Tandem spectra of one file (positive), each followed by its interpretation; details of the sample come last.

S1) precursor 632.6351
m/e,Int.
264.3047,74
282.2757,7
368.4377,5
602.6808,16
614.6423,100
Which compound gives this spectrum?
Tentative composition C42H82NO2+. A better scan would help confirm this. Much of the strong signal is not assigned to this ion. Observed at 25.3 min.

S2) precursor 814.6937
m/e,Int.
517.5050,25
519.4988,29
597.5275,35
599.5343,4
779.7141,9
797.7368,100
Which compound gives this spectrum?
The ion is C51H92NO6+. A better scan would help confirm this. Much of the strong signal is not assigned to this ion. Observed at 25.7 min.

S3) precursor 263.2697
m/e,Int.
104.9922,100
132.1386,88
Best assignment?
Tentative composition C14H35N2O2+. A better scan would help confirm this. Observed at 24.6 min.

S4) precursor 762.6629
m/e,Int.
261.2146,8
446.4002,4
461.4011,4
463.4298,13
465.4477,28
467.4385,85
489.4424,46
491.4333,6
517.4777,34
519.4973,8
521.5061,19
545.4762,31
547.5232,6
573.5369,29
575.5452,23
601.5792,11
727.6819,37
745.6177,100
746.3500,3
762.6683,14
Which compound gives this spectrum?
The ion is C47H88NO6+. A better scan would help confirm this. Observed at 25.6 min.

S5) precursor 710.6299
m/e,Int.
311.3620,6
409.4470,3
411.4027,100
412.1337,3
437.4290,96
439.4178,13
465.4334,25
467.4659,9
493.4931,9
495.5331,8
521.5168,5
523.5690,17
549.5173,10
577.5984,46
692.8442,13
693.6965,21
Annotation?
The ion is C43H84NO6+. A better scan would help confirm this. Observed at 25.4 min.

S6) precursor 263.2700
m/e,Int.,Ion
104.9924,5,
132.1386,100,C7H18NO+ loss of C7H17NO
Best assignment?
Tentative composition C14H35N2O2+. Observed at 24.8 min.

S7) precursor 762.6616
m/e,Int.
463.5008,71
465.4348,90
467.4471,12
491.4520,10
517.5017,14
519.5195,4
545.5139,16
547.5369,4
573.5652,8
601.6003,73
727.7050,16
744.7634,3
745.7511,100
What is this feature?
The ion is C47H88NO6+. A better scan would help confirm this. Observed at 25.5 min.

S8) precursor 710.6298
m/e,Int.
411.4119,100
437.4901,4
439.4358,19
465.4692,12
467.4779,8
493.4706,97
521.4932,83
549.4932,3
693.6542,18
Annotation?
The ion is C43H84NO6+. A better scan would help confirm this. Observed at 25.2 min.

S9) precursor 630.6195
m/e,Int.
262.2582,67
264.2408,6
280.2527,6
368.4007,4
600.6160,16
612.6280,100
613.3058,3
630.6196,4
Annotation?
Tentative composition C42H80NO2+. Another ion of the same compound would help confirm this. Much of the strong signal is not assigned to this ion. Observed at 24.6 min.

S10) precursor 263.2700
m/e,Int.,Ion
104.9926,4,
132.1388,100,C7H18NO+ loss of C7H17NO
What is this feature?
Tentative composition C14H35N2O2+. Observed at 25.6 min.

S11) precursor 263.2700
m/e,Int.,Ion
104.9924,4,
132.1386,100,C7H18NO+ loss of C7H17NO
What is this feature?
Tentative composition C14H35N2O2+. Observed at 25.5 min.

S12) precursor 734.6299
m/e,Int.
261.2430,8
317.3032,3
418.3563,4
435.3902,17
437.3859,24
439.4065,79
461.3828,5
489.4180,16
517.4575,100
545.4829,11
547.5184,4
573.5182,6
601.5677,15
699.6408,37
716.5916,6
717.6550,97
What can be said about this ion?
Tentative composition C45H84NO6+. A better scan would help confirm this. Much of the strong signal is not assigned to this ion. Observed at 24.8 min.

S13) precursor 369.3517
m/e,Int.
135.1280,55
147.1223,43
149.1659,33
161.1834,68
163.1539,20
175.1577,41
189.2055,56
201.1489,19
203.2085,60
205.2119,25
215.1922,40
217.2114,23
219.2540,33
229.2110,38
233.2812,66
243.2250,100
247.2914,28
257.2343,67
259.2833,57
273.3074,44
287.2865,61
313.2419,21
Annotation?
The ion is C27H45+. A better scan would help confirm this. Much of the strong signal is not assigned to this ion. Observed at 25.4 min.

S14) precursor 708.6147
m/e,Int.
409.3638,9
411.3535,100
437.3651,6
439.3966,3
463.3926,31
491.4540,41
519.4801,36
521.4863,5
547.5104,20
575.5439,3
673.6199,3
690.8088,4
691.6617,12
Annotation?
The ion is C43H82NO6+. A better scan would help confirm this. Observed at 24.7 min.

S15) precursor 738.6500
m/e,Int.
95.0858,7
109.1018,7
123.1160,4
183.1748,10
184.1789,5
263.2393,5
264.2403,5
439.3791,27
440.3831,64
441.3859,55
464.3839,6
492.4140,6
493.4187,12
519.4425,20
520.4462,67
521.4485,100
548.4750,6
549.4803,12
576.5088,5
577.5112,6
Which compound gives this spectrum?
Fragments with one fitting formula: 109.1018 C8H13+, 95.0858 C7H11+. Observed at 25.4 min.

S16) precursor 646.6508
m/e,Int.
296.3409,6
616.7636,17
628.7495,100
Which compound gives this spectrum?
Likely inorganic or metal-containing ion. A better scan would help confirm this. Observed at 25.5 min.

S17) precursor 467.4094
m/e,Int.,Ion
95.0855,41,C7H11+
97.1012,8,C7H13+
109.1013,37,C8H13+
111.1170,6,C8H15+
123.1171,13,C9H15+
137.1330,6,C10H17+
151.1483,2,C11H19+
155.1435,4,C10H19O+
165.1642,5,C12H21+
183.1749,24,C12H23O+
193.1957,3,C14H25+
211.2063,18,C14H27O+
239.2374,1,
467.4105,100,precursor
Identity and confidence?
Tentative composition C29H55O4+. Likely class: Glycerolipids. Observed at 25.2 min.

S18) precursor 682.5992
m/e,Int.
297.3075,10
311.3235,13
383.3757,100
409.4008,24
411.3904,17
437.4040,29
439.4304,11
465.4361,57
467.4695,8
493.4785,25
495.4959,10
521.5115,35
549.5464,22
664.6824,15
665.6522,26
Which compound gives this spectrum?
The ion is C41H80NO6+. A better scan would help confirm this. Observed at 24.6 min.

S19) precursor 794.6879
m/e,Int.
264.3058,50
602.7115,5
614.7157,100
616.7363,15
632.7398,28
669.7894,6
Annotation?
The ion is C48H92NO7+. A better scan would help confirm this. Much of the strong signal is not assigned to this ion. Observed at 24.5 min.

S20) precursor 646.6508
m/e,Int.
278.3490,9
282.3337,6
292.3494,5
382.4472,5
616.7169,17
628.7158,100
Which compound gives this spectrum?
The ion is C43H84NO2+. A better scan would help confirm this. Much of the strong signal is not assigned to this ion. Observed at 25.6 min.

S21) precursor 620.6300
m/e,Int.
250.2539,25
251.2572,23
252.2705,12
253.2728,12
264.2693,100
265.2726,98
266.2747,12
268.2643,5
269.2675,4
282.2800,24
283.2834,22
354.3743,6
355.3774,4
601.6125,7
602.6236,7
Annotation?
Likely inorganic or metal-containing ion. A better scan would help confirm this. Observed at 25.0 min.

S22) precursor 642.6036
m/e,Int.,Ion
97.1007,8,C7H13+
103.0390,5,C4H7O3+
123.0422,6,
133.0863,34,
177.1131,6,
181.9266,5,
255.2327,22,C16H31O2+
256.2355,9,
257.1768,7,
264.2688,29,C18H34N+
272.8601,5,
283.2639,91,C18H35O2+
284.2672,100,
285.2085,6,
285.2701,35,
292.3010,24,C20H38N+
294.3183,6,
311.2963,25,C20H39O2+
312.2965,12,
313.3026,13,
369.3028,5,
624.6583,9,
What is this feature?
The ion is C39H80NO5+. Observed at 25.1 min.

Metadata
MS platform: LTQ Velos ETD
Method: LC-MS/MS lipidomics, positive mode
Run type: pooled QC
Title: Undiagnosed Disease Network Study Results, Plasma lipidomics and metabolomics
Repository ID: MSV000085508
